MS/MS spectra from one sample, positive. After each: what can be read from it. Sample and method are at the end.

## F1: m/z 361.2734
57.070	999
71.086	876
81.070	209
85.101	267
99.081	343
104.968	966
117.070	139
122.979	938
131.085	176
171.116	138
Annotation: Ion formula probably C23H37O3+. This scan alone may not settle the call. Retention time: 8.0 min.
Peak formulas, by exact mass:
- 171.116 = C13H15+ (C10H22O3 lost)
- 131.085 = C10H11+
- 117.070 = C9H9+
- 99.081 = C6H11O+
- 85.101 = C6H13+
- 81.070 = C6H9+
- 71.086 = C5H11+
- 57.070 = C4H9+

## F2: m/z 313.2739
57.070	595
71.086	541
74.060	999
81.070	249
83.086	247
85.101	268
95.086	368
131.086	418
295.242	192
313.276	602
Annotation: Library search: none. No formula scored well. By mass alone: 95.086 C7H11+, 85.101 C6H13+, 83.086 C6H11+, 81.070 C6H9+, 74.060 C3H8NO+, 71.086 C5H11+, 57.070 C4H9+. Retention time: 8.1 min.

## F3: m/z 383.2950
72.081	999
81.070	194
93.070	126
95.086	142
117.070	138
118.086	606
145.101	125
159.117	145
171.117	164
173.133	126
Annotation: Composition C26H39O2+; not identified further. This scan alone may not settle the call. Retention time: 8.1 min.

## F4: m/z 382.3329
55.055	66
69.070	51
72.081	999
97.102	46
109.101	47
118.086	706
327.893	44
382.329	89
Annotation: Probably FA 18:1 amide of valine, C23H43NO3, as [M+H]+. Retention time: 8.2 min.
Peak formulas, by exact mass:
- 382.329 = precursor
- 118.086 = C5H12NO2+
- 109.101 = C8H13+
- 97.102 = C7H13+
- 72.081 = C4H10N+
- 69.070 = C5H9+
- 55.055 = C4H7+

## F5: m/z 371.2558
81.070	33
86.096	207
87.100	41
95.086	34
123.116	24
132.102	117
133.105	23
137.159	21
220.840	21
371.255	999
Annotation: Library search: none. No formula scored well. By mass alone: 132.102 C6H14NO2+, 123.116 C9H15+, 95.086 C7H11+, 86.096 C5H12N+, 81.070 C6H9+. Retention time: 8.2 min.

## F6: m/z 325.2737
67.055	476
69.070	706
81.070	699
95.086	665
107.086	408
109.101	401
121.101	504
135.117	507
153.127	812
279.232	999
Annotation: Ion C20H37O3+, likely [M+H]+ of C20H36O3; structure open. Likely class: Fatty Acyls. Retention time: 8.2 min.
Peak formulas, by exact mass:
- 279.232 = C18H31O2+ (C2H6O lost)
- 153.127 = C10H17O+ (C10H20O2 lost)
- 135.117 = C10H15+ (C10H22O3 lost)
- 109.101 = C8H13+
- 107.086 = C8H11+
- 95.086 = C7H11+
- 81.070 = C6H9+
- 69.070 = C5H9+
- 67.055 = C5H7+

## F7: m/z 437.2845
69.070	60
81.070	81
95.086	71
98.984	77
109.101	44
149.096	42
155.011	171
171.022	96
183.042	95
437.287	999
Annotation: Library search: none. No formula scored well. By mass alone: 149.096 C10H13O+, 109.101 C8H13+, 95.086 C7H11+, 81.070 C6H9+, 69.070 C5H9+. Retention time: 8.2 min.

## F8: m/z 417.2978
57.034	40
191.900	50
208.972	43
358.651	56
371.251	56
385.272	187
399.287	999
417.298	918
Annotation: Ion formula probably C24H42NaO4+. This scan alone may not settle the call. Retention time: 8.3 min.
Peak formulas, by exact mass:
- 417.298 = precursor
- 399.287 = C24H40NaO3+ (H2O lost)
- 385.272 = C23H38NaO3+ (CH4O lost)
- 57.034 = C3H5O+

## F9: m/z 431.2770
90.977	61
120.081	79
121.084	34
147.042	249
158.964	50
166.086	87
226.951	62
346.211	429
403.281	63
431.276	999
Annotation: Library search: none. No formula scored well. Losses from the precursor: CO to 403.281. By mass alone: 120.081 C8H10N+. Retention time: 8.3 min.

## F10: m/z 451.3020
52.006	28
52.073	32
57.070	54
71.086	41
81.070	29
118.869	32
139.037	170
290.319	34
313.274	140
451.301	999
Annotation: Ion C24H44NaO6+, likely [M+Na]+ of C24H44O6; structure open. This scan alone may not settle the call. Retention time: 8.3 min.
Peak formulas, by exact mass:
- 451.301 = precursor
- 313.274 = C19H37O3+ (C5H7NaO3 lost)
- 139.037 = C5H8NaO3+
- 81.070 = C6H9+
- 71.086 = C5H11+
- 57.070 = C4H9+
Structure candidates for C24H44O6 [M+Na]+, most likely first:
- Sorbitan monooleate, CCCCCCCCC=CCCCCCCCC(=O)OCC(O)C1OCC(O)C1O (26%)
- something else (74%)

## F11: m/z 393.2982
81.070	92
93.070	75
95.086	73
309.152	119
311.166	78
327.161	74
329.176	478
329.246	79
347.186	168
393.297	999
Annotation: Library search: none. No formula scored well. By mass alone: 95.086 C7H11+, 93.070 C7H9+, 81.070 C6H9+. Retention time: 8.3 min.

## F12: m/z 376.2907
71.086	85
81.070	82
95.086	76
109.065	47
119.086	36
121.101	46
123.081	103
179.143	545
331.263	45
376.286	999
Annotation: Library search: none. No formula scored well. By mass alone: 123.081 C8H11O+, 119.086 C9H11+, 109.065 C7H9O+, 95.086 C7H11+, 81.070 C6H9+, 71.086 C5H11+. Retention time: 8.3 min.

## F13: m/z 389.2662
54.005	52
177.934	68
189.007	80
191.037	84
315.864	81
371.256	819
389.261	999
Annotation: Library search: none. No formula scored well. Losses from the precursor: H2O to 371.256. Retention time: 8.3 min.

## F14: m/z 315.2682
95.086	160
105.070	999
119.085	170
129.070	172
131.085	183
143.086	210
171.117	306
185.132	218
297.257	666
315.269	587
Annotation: A weak lead: FA 22:4, C22H36O2, [M+H-H2O]+. Retention time: 8.4 min.
Peak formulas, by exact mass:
- 315.269 = precursor
- 297.257 = C22H33+ (H2O lost)
- 185.132 = C14H17+ (C8H18O lost)
- 171.117 = C13H15+ (C9H20O lost)
- 143.086 = C11H11+ (C11H24O lost)
- 131.085 = C10H11+ (C12H24O lost)
- 129.070 = C10H9+ (C12H26O lost)
- 119.085 = C9H11+ (C13H24O lost)
- 105.070 = C8H9+
- 95.086 = C7H11+

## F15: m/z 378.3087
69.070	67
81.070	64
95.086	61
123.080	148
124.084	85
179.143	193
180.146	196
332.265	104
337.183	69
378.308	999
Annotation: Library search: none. No formula scored well. By mass alone: 123.080 C8H11O+, 95.086 C7H11+, 81.070 C6H9+, 69.070 C5H9+. Retention time: 8.4 min.

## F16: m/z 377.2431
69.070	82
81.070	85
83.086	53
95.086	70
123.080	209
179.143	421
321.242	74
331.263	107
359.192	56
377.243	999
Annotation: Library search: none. Tentative formulas, best first: C21H33N2O4+, score 0.46. By mass alone: 123.080 C8H11O+, 95.086 C7H11+, 83.086 C6H11+, 81.070 C6H9+, 69.070 C5H9+. Retention time: 8.4 min.

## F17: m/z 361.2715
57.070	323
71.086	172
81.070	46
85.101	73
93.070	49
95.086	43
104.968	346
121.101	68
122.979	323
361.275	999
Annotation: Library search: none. No formula scored well. By mass alone: 95.086 C7H11+, 93.070 C7H9+, 85.101 C6H13+, 81.070 C6H9+, 71.086 C5H11+, 57.070 C4H9+. Retention time: 8.4 min.

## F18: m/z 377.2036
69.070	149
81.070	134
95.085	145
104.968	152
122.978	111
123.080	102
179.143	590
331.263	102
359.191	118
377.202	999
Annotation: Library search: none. Tentative formulas, best first: C24H26FN2O+, score 0.89; C15H29N4O7+, score 0.10. The first would be C24H25FN2O as [M+H]+. If C24H26FN2O+: main product ions: 359.191 C24H24FN2+, 179.143 C12H19O+, 123.080 C8H11O+, 95.085 C7H11+, 81.070 C6H9+, 69.070 C5H9+. Retention time: 8.5 min.

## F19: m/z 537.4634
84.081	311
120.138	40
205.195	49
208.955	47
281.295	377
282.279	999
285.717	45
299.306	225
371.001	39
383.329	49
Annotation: Ion formula probably C32H61N2O4+. Retention time: 8.6 min.
Peak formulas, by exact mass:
- 299.306 = C18H39N2O+
- 282.279 = C18H36NO+
- 281.295 = C18H37N2+
- 205.195 = C15H25+
- 84.081 = C5H10N+

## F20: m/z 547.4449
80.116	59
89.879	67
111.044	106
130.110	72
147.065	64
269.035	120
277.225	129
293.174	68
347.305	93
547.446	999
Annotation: Tentatively 6-(dodecanoylamino)-2-(tridecanoylamino)hexanoic acid, CCCCCCCCCCCCC(=O)NC(CCCCNC(=O)CCCCCCCCCCC)C(=O)O or a related isomer (C31H60N2O4, [M+Na]+). This ion alone may not settle the call. Retention time: 8.6 min.
Peak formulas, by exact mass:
- 547.446 = precursor
- 347.305 = C22H39N2O+
- 293.174 = C17H25O4+
- 277.225 = C15H30N2NaO+
- 147.065 = C6H11O4+
- 111.044 = C6H7O2+

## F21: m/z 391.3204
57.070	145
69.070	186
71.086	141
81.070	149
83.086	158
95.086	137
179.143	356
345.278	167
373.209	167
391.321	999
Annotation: Ion formula probably C25H43O3+. Retention time: 8.6 min.
Peak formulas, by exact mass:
- 391.321 = precursor
- 345.278 = C23H37O2+ (C2H6O lost)
- 179.143 = C12H19O+
- 95.086 = C7H11+
- 83.086 = C6H11+
- 81.070 = C6H9+
- 71.086 = C5H11+
- 69.070 = C5H9+
- 57.070 = C4H9+

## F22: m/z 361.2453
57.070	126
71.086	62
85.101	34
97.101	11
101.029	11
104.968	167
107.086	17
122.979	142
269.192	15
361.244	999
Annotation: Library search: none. No formula scored well. By mass alone: 107.086 C8H11+, 97.101 C7H13+, 85.101 C6H13+, 71.086 C5H11+, 57.070 C4H9+. Retention time: 8.6 min.

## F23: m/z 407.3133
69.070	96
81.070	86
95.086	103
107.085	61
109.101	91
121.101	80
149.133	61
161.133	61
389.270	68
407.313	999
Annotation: Probably MG 20:1, C23H44O4, as [M+Na]+. This ion alone may not settle the call. Retention time: 8.6 min.
Peak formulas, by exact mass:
- 407.313 = precursor
- 161.133 = C12H17+
- 149.133 = C11H17+
- 109.101 = C8H13+
- 107.085 = C8H11+
- 95.086 = C7H11+
- 81.070 = C6H9+
- 69.070 = C5H9+

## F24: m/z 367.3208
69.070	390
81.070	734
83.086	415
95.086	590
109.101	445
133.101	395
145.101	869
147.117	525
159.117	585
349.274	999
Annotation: Composition C23H43O3+; not identified further. Likely class: Glycerolipids. This scan alone may not settle the call. Retention time: 8.6 min.
Peak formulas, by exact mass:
- 159.117 = C12H15+
- 147.117 = C11H15+
- 145.101 = C11H13+
- 109.101 = C8H13+
- 95.086 = C7H11+
- 83.086 = C6H11+
- 81.070 = C6H9+
- 69.070 = C5H9+

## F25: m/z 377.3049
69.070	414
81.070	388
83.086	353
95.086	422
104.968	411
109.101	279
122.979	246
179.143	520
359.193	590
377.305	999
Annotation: Ion formula probably C24H41O3+. Retention time: 8.7 min.
Peak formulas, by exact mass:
- 377.305 = precursor
- 179.143 = C12H19O+ (C12H22O2 lost)
- 109.101 = C8H13+
- 95.086 = C7H11+
- 83.086 = C6H11+
- 81.070 = C6H9+
- 69.070 = C5H9+

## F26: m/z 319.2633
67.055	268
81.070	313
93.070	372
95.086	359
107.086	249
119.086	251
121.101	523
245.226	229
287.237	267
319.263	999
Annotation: A weak lead: FA 20:3;O methyl ester, C21H36O3, [M+H-H2O]+. Retention time: 8.8 min.
Peak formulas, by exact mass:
- 319.263 = precursor
- 287.237 = C20H31O+ (CH4O lost)
- 245.226 = C18H29+ (C3H6O2 lost)
- 119.086 = C9H11+
- 107.086 = C8H11+
- 95.086 = C7H11+
- 93.070 = C7H9+
- 81.070 = C6H9+
- 67.055 = C5H7+

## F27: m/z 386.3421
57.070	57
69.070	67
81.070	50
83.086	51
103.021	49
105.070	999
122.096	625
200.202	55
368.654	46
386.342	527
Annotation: A weak lead: FA 18:1 amide of phenethylamine, C26H43NO, [M+H]+. Retention time: 8.9 min.
Peak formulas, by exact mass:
- 386.342 = precursor
- 122.096 = C8H12N+
- 105.070 = C8H9+
- 83.086 = C6H11+
- 81.070 = C6H9+
- 69.070 = C5H9+
- 57.070 = C4H9+

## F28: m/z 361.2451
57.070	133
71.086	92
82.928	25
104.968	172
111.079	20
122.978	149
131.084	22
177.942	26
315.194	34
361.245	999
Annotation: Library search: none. No formula scored well. By mass alone: 71.086 C5H11+, 57.070 C4H9+. Retention time: 9.0 min.

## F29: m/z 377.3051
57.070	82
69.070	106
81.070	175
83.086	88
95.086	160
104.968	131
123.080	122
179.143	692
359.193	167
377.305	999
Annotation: Ion formula probably C24H41O3+. This ion alone may not settle the call. Retention time: 9.1 min.
Peak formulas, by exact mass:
- 377.305 = precursor
- 179.143 = C12H19O+ (C12H22O2 lost)
- 123.080 = C8H11O+
- 95.086 = C7H11+
- 83.086 = C6H11+
- 81.070 = C6H9+
- 69.070 = C5H9+
- 57.070 = C4H9+

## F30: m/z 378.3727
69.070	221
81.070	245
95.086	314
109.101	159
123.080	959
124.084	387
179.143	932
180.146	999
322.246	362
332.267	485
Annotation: Ion formula probably C25H48NO+. Retention time: 9.2 min.
Peak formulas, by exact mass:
- 179.143 = C12H19O+ (C13H29N lost)
- 123.080 = C8H11O+
- 109.101 = C8H13+
- 95.086 = C7H11+
- 81.070 = C6H9+
- 69.070 = C5H9+

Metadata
Source given for the study: environmental samples
Instrument: Q Exactive
Preparation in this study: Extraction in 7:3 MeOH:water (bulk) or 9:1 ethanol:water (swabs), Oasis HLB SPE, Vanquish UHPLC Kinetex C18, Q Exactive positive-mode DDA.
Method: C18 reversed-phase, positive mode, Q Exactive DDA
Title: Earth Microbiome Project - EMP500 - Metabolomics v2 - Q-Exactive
